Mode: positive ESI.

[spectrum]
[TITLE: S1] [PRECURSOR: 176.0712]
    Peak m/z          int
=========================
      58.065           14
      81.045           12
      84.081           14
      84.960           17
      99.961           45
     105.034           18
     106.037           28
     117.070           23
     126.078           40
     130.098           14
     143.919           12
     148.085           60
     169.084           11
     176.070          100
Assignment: Ion formula probably C10H10NO2+. This spectrum alone may not be enough to confirm it. Some main peaks are unassigned, so the spectrum may be mixed. RT 10.2 min.

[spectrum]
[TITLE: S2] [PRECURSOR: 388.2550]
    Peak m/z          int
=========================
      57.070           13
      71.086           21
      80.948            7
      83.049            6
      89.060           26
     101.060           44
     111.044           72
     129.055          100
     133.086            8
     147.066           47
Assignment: Reads as magnesium adduct ion (MgC18H38NO6+). RT 10.2 min.

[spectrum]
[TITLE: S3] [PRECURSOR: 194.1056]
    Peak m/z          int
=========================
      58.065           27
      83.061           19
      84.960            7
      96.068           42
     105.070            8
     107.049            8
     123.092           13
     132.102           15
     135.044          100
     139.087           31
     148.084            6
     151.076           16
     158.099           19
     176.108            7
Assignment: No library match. Formula: undetermined. By mass alone: 139.087 C7H11N2O+, 123.092 C7H11N2+, 83.061 C4H7N2+, 58.065 C3H8N+. RT 10.2 min.

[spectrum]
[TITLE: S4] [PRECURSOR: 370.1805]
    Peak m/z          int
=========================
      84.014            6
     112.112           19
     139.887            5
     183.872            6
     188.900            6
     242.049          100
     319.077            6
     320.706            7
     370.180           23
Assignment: Ion formula probably C17H28N3O4S+. RT 10.2 min.
Annotated peaks: 112.112 = C7H14N+; 242.049 = C10H12NO4S+ (loss of C7H16N2); 370.180 = C17H28N3O4S+ precursor

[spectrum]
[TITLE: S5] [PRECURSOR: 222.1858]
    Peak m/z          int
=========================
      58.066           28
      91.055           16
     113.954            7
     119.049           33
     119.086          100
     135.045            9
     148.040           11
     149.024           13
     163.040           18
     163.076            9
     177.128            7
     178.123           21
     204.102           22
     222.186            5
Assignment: Ion C14H24NO+, likely [M+H]+ of C14H23NO; structure open. RT 10.2 min.
Candidates for C14H23NO [M+H]+, with the chance of each: Tapentadol, CCC(c1cccc(O)c1)C(C)CN(C)C: 15%; not listed: 85%
Annotated peaks: 58.066 = C3H8N+ (loss of C11H16O); 91.055 = C7H7+ (loss of C7H17NO); 119.049 = C8H7O+ (loss of C6H17N); 119.086 = C9H11+ (loss of C5H13NO); 177.128 = C12H17O+ (loss of C2H7N); 178.123 = C11H16NO+ (loss of C3H8); 222.186 = C14H24NO+ precursor

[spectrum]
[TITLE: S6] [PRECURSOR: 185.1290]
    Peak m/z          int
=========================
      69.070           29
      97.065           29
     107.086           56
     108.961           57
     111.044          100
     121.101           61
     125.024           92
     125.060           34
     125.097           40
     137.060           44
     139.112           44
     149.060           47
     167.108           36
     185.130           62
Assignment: Ion formula probably C9H17N2O2+. This spectrum alone may not be enough to confirm it. RT 10.2 min.

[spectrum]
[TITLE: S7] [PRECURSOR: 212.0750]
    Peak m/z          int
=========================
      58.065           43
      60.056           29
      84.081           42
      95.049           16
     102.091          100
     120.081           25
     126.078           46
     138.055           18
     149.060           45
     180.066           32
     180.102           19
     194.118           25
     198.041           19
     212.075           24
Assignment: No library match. Formula: undetermined. By mass alone: 138.055 C7H8NO2+, 120.081 C8H10N+, 95.049 C6H7O+, 84.081 C5H10N+, 58.065 C3H8N+. Commonly read as 120.081 (phenylalanine immonium), 84.081 (lysine or pipecolate immonium), though other structures fit. RT 10.2 min.

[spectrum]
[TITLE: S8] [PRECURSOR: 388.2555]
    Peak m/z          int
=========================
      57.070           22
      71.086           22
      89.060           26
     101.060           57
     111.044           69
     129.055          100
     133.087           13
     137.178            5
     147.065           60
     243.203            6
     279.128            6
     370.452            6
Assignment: Reads as magnesium adduct ion (MgC18H38NO6+). RT 10.2 min.

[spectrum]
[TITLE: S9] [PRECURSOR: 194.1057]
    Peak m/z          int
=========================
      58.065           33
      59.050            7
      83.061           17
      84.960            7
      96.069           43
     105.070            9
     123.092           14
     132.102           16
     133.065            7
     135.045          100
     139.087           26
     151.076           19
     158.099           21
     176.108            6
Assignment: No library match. Formula: undetermined. By mass alone: 151.076 C9H11O2+, 139.087 C7H11N2O+, 133.065 C9H9O+, 123.092 C7H11N2+, 83.061 C4H7N2+, 59.050 C3H7O+, 58.065 C3H8N+. RT 10.2 min.

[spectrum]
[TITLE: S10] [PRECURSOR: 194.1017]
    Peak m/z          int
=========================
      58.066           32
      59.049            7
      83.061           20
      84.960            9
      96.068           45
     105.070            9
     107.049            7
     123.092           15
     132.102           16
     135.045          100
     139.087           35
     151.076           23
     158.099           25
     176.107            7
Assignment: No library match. Formula: undetermined. By mass alone: 132.102 C6H14NO2+, 105.070 C8H9+, 83.061 C4H7N2+, 59.049 C3H7O+, 58.066 C3H8N+. RT 10.3 min.

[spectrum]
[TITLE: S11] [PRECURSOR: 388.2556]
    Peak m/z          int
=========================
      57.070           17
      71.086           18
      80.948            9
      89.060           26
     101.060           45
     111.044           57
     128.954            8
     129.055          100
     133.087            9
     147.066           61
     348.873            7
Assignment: Reads as magnesium adduct ion (MgC18H38NO6+). RT 10.3 min.

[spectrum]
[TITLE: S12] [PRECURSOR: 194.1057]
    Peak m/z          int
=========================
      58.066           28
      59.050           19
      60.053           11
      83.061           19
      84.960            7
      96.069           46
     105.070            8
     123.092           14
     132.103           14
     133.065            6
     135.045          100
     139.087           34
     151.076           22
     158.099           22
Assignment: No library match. Formula: undetermined. By mass alone: 151.076 C9H11O2+, 139.087 C7H11N2O+, 123.092 C7H11N2+, 83.061 C4H7N2+, 59.050 C3H7O+, 58.066 C3H8N+. RT 10.3 min.

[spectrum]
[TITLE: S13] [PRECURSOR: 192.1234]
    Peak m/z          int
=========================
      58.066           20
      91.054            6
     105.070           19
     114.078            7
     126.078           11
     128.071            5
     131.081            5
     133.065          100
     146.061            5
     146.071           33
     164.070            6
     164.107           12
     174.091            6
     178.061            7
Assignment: Ion formula probably C8H18NO4+. This spectrum alone may not be enough to confirm it. RT 10.3 min.

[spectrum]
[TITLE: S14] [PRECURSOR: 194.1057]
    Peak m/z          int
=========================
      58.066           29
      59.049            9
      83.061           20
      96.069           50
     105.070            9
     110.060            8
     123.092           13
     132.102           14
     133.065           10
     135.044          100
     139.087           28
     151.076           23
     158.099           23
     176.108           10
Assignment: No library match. Formula: undetermined. By mass alone: 151.076 C9H11O2+, 139.087 C7H11N2O+, 123.092 C7H11N2+, 83.061 C4H7N2+, 59.049 C3H7O+, 58.066 C3H8N+. RT 10.4 min.

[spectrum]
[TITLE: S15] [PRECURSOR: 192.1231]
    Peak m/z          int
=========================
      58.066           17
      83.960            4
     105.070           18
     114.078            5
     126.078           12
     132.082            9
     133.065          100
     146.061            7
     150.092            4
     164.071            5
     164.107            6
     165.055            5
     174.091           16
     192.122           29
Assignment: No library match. Formula: undetermined. By mass alone: 58.066 C3H8N+. RT 10.4 min.

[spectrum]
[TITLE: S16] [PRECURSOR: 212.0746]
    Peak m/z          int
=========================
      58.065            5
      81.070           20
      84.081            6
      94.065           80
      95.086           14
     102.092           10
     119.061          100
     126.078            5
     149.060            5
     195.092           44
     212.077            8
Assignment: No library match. Formula: undetermined. By mass alone: 95.086 C7H11+, 94.065 C6H8N+, 84.081 C5H10N+, 81.070 C6H9+, 58.065 C3H8N+. RT 10.4 min.

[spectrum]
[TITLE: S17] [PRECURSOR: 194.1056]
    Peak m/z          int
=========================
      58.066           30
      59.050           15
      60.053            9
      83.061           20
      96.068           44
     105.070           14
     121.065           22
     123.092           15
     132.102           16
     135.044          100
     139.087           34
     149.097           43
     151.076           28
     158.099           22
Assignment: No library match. Formula: undetermined. By mass alone: 149.097 C10H13O+, 139.087 C7H11N2O+, 123.092 C7H11N2+, 121.065 C8H9O+, 83.061 C4H7N2+, 59.050 C3H7O+, 58.066 C3H8N+. RT 10.4 min.

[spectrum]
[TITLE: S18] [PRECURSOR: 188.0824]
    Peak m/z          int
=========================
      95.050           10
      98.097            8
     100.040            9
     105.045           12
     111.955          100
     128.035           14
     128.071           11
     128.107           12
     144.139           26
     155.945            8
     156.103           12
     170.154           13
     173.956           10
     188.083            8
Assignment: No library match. Formula: undetermined. By mass alone: 128.107 C7H14NO+, 105.045 C6H5N2+, 98.097 C6H12N+, 95.050 C6H7O+. RT 10.4 min.

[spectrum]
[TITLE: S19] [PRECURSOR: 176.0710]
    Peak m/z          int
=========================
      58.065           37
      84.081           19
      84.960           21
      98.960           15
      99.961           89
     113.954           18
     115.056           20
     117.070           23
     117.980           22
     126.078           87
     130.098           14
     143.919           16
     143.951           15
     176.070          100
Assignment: Ion formula probably C10H10NO2+. A better scan would help confirm this. Some main peaks are unassigned, so the spectrum may be mixed. RT 10.5 min.

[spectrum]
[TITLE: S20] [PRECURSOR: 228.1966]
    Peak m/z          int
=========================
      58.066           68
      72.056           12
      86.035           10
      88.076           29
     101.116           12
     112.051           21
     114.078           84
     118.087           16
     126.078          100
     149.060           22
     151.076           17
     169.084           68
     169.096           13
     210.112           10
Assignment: Ion formula probably C13H26NO2+. RT 10.5 min.

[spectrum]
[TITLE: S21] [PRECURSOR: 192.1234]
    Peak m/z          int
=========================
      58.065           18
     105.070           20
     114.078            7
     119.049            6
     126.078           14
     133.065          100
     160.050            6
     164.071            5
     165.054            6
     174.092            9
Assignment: Ion formula probably C8H18NO4+. This spectrum alone may not be enough to confirm it. RT 10.5 min.

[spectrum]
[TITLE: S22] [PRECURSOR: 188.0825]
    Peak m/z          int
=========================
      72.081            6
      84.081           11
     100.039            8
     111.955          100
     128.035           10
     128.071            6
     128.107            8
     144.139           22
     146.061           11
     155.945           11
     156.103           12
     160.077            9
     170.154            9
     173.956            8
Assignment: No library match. Formula: undetermined. By mass alone: 128.107 C7H14NO+, 84.081 C5H10N+, 72.081 C4H10N+. RT 10.6 min.

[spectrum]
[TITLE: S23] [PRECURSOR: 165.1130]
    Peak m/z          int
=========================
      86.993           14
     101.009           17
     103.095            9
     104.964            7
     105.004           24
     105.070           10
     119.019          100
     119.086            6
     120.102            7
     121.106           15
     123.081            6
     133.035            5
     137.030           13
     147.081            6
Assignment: Ion formula probably C7H17O4+. This spectrum alone may not be enough to confirm it. Some main peaks are unassigned, so the spectrum may be mixed. RT 10.6 min.

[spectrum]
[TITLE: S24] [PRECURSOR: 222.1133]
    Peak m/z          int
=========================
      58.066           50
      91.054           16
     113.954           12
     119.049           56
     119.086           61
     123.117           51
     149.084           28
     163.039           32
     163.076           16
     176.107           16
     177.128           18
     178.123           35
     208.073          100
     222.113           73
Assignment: Ion C12H16NO3+, likely [M+H]+ of C12H15NO3; structure open. RT 10.7 min.
Annotated peaks: 58.066 = C3H8N+ (loss of C9H8O3); 91.054 = C7H7+ (loss of C5H9NO3); 119.049 = C8H7O+ (loss of C4H9NO2); 119.086 = C9H11+ (loss of C3H5NO3); 123.117 = C9H15+ (loss of C3HNO3); 149.084 = C9H11NO+•; 163.039 = C9H7O3+ (loss of C3H9N); 163.076 = C10H11O2+ (loss of C2H5NO); 176.107 = C11H14NO+ (loss of CH2O2); 178.123 = C11H16NO+ (loss of CO2); 222.113 = C12H16NO3+ precursor

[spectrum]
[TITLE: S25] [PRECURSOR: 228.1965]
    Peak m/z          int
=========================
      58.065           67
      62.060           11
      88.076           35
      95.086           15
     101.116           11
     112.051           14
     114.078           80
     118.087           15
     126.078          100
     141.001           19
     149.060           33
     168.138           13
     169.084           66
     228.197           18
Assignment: Ion formula probably C13H26NO2+. RT 10.7 min.

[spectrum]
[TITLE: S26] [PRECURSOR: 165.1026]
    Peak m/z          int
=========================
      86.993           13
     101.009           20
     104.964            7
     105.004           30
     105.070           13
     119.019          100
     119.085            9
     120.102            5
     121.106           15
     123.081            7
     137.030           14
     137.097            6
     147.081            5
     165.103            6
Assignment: Ion formula probably C9H13N2O+. This spectrum alone may not be enough to confirm it. Some main peaks are unassigned, so the spectrum may be mixed. RT 10.7 min.

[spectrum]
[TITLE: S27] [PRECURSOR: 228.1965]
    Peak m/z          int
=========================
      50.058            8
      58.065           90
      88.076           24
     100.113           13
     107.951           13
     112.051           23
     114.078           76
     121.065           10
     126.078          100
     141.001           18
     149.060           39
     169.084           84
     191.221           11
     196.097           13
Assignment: Ion formula probably C13H26NO2+. RT 10.8 min.

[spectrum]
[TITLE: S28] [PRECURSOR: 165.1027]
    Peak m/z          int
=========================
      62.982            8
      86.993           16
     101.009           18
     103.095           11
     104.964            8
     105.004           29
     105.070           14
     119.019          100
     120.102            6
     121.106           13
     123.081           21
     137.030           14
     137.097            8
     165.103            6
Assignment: Ion formula probably C9H13N2O+. This spectrum alone may not be enough to confirm it. RT 10.8 min.

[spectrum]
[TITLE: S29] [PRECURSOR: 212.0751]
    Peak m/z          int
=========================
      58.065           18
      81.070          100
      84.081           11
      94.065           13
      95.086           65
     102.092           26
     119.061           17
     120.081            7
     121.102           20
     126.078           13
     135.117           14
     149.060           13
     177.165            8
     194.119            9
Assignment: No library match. Ranked ion formulas (unconfirmed): C10H14NO2S+ (score 0.39, explains 71%). By mass alone: 121.102 C9H13+, 120.081 C8H10N+, 95.086 C7H11+, 94.065 C6H8N+, 84.081 C5H10N+, 81.070 C6H9+, 58.065 C3H8N+. RT 10.8 min.

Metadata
MS platform: Q Exactive
Preparation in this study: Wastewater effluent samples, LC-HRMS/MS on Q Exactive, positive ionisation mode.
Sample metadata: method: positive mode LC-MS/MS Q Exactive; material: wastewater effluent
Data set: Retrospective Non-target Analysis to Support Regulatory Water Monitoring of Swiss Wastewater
